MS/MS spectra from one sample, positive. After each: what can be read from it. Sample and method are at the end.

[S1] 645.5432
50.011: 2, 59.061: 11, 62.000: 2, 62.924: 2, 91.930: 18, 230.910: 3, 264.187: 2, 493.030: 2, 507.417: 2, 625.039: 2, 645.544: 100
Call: Tentative composition C39H74NaO5+. A better scan would help confirm this. tR 865 s.

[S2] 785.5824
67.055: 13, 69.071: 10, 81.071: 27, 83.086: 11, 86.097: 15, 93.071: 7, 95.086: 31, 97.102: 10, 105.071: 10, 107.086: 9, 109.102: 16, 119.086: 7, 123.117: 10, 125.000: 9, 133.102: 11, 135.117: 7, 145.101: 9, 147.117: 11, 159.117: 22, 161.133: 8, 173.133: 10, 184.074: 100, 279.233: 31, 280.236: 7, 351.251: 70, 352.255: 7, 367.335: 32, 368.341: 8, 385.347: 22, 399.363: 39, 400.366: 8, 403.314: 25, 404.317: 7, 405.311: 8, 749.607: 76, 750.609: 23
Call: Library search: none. No confident formula. Precursor loses HCl to 749.607. Small ions: 173.133 C13H17+, 161.133 C12H17+, 159.117 C12H15+, 147.117 C11H15+, 145.101 C11H13+, 135.117 C10H15+, 133.102 C10H13+, 123.117 C9H15+, 119.086 C9H11+, 109.102 C8H13+, 107.086 C8H11+, 105.071 C8H9+, 97.102 C7H13+, 95.086 C7H11+, 93.071 C7H9+, 86.097 C5H12N+, 83.086 C6H11+, 81.071 C6H9+, 69.071 C5H9+, 67.055 C5H7+. tR 866 s.

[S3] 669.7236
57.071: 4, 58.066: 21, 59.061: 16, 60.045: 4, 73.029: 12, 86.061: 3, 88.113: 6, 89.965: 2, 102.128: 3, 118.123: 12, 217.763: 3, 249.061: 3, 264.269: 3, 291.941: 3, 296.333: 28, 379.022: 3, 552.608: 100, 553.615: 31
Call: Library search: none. No confident formula. Small ions: 118.123 C6H16NO+, 88.113 C5H14N+, 73.029 C3H5O2+, 59.061 C2H7N2+, 58.066 C3H8N+. tR 868 s.

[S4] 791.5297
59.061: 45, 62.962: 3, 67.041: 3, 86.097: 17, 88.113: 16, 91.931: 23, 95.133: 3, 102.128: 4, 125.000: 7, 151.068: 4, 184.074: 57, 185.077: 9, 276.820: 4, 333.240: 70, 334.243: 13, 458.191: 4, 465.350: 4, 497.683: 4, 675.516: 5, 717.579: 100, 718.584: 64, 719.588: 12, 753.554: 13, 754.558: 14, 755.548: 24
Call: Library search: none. No confident formula. Small ions: 88.113 C5H14N+, 86.097 C5H12N+, 59.061 C2H7N2+. tR 863 s.

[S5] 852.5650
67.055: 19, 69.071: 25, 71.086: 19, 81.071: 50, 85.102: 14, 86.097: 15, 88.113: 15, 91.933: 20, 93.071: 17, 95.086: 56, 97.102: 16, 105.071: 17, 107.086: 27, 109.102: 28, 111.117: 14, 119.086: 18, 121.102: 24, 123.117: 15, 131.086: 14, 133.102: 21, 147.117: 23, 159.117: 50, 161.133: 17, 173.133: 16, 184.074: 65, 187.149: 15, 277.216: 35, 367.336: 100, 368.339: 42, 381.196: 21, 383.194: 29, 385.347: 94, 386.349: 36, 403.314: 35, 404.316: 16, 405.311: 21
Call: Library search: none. No confident formula. Small ions: 173.133 C13H17+, 159.117 C12H15+, 147.117 C11H15+, 133.102 C10H13+, 131.086 C10H11+, 123.117 C9H15+, 121.102 C9H13+, 119.086 C9H11+, 111.117 C8H15+, 109.102 C8H13+, 107.086 C8H11+, 105.071 C8H9+, 97.102 C7H13+, 95.086 C7H11+, 93.071 C7H9+, 88.113 C5H14N+, 86.097 C5H12N+, 85.102 C6H13+, 81.071 C6H9+, 71.086 C5H11+, 69.071 C5H9+, 67.055 C5H7+. tR 860 s.

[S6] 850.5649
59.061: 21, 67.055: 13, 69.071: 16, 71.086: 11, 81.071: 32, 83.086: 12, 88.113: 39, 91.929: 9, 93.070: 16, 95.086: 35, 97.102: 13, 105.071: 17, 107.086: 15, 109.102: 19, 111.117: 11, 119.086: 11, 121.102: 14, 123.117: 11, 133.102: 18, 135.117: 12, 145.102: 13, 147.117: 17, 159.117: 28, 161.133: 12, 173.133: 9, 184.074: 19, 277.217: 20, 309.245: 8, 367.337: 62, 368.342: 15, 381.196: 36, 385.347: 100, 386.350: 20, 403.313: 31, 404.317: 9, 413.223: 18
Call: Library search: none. No confident formula. Small ions: 173.133 C13H17+, 161.133 C12H17+, 147.117 C11H15+, 145.102 C11H13+, 135.117 C10H15+, 133.102 C10H13+, 123.117 C9H15+, 121.102 C9H13+, 119.086 C9H11+, 111.117 C8H15+, 109.102 C8H13+, 107.086 C8H11+, 105.071 C8H9+, 97.102 C7H13+, 95.086 C7H11+, 93.070 C7H9+, 88.113 C5H14N+, 83.086 C6H11+, 81.071 C6H9+, 71.086 C5H11+, 69.071 C5H9+, 67.055 C5H7+, 59.061 C2H7N2+. tR 866 s.

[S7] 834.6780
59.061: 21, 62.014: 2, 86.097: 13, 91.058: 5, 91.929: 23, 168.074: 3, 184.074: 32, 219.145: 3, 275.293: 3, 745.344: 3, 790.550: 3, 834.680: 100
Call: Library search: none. No confident formula. Small ions: 86.097 C5H12N+, 59.061 C2H7N2+. tR 868 s.

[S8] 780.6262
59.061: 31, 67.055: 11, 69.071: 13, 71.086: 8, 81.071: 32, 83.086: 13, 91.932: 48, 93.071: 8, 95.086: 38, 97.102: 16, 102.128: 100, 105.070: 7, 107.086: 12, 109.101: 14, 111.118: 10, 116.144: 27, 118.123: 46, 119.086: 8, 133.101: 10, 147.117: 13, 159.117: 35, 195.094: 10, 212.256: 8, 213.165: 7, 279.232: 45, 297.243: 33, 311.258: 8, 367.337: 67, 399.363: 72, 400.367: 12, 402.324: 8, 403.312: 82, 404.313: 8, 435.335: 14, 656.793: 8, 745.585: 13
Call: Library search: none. No confident formula. Small ions: 159.117 C12H15+, 147.117 C11H15+, 119.086 C9H11+, 118.123 C6H16NO+, 116.144 C7H18N+, 111.118 C8H15+, 109.101 C8H13+, 107.086 C8H11+, 105.070 C8H9+, 102.128 C6H16N+, 97.102 C7H13+, 95.086 C7H11+, 93.071 C7H9+, 83.086 C6H11+, 81.071 C6H9+, 71.086 C5H11+, 69.071 C5H9+, 67.055 C5H7+, 59.061 C2H7N2+. tR 868 s.

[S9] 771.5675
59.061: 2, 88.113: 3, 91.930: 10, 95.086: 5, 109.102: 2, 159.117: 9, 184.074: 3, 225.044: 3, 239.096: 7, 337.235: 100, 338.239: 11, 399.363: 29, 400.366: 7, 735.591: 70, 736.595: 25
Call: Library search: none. No confident formula. Precursor loses HCl to 735.591. Small ions: 159.117 C12H15+, 95.086 C7H11+. tR 864 s.

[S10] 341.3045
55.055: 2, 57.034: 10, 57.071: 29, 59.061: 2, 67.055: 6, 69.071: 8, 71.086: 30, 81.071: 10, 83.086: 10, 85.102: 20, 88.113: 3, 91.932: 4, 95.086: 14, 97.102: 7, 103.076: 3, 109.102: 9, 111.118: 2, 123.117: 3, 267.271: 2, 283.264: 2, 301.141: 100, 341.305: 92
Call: Tentative composition C21H41O3+. Confidence 0.79. tR 863 s.
Fragment ions: 341.305: C21H41O3+ (precursor); 109.102: C8H13+; 97.102: C7H13+; 95.086: C7H11+; 85.102: C6H13+; 83.086: C6H11+; 81.071: C6H9+; 71.086: C5H11+; 69.071: C5H9+; 67.055: C5H7+; 57.071: C4H9+; 57.034: C3H5O+

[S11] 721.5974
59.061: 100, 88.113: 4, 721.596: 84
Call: The ion is C42H82NaO7+. This ion alone may not settle the call. Some main peaks are unassigned, so the spectrum may be mixed. tR 860 s.

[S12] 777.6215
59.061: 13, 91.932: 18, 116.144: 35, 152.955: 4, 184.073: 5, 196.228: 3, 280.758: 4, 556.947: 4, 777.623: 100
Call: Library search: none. No confident formula. Small ions: 116.144 C7H18N+, 59.061 C2H7N2+. tR 869 s.

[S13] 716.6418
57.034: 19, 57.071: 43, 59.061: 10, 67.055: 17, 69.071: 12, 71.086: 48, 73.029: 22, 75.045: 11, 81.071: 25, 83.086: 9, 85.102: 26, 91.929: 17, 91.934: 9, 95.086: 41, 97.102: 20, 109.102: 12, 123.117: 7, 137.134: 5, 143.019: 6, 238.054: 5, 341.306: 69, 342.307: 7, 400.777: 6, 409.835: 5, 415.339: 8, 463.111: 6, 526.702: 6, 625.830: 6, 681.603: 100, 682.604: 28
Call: [M+NH4]+ of C42H82O7; a weak lead is CCCCCCCCCCCCCCCCCC(=O)OCC(O)COCC(CO)OC(=O)CCCCCCCCCCCCCCCCC or something close to it. Likely class: Glycerolipids. Confidence 0.52. tR 861 s.
Fragment ions: 681.603: C42H81O6+ loss of H2O + NH3; 341.306: C21H41O3+; 143.019: C2H7O7+; 137.134: C10H17+; 123.117: C9H15+; 109.102: C8H13+; 97.102: C7H13+; 95.086: C7H11+; 85.102: C6H13+; 83.086: C6H11+; 81.071: C6H9+; 75.045: C3H7O2+; 73.029: C3H5O2+; 71.086: C5H11+; 69.071: C5H9+; 67.055: C5H7+; 57.071: C4H9+; 57.034: C3H5O+
Ranked candidates for C42H82O7 [M+NH4]+: 0.09 CCCCCCCCCCCCCCCCCC(=O)OCC(O)COCC(O)COC(=O)CCCCCCCCCCCCCCCCC; 0.07 CCCCCCCCCCCCCCCCCC(=O)OCC(COCC(O)CO)OC(=O)CCCCCCCCCCCCCCCCC; 0.05 CCCCCCCCCCCCCCCCCC(=O)OCC(O)COCC(CO)OC(=O)CCCCCCCCCCCCCCCCC; 0.03 CCCCCCCCCCCCCCCCCC(=O)OC(CO)COCC(CO)OC(=O)CCCCCCCCCCCCCCCCC; 0.76 none of these

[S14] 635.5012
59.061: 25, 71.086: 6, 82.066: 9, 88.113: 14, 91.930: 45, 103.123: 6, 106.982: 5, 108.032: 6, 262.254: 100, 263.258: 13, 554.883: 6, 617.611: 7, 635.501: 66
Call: Tentative composition C37H72KO5+. This ion alone may not settle the call. Some main peaks are unassigned, so the spectrum may be mixed. tR 862 s.

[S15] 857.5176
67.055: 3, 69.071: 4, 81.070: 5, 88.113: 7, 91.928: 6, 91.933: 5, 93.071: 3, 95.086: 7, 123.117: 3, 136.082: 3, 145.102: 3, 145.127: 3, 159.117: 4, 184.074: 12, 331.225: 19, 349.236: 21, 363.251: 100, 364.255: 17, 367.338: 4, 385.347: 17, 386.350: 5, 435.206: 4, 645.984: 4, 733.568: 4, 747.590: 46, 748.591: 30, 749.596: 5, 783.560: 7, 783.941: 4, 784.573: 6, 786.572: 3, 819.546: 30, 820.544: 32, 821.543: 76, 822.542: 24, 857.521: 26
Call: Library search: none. No confident formula. Precursor loses HCl to 821.543. Small ions: 95.086 C7H11+, 88.113 C5H14N+. tR 862 s.

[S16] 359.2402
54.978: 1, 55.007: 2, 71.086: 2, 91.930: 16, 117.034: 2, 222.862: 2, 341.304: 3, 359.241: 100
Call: The ion is C17H36NaO6+. This ion alone may not settle the call. tR 869 s.

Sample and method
Source: Homo sapiens
Acquired on: Q-Exactive
Preparation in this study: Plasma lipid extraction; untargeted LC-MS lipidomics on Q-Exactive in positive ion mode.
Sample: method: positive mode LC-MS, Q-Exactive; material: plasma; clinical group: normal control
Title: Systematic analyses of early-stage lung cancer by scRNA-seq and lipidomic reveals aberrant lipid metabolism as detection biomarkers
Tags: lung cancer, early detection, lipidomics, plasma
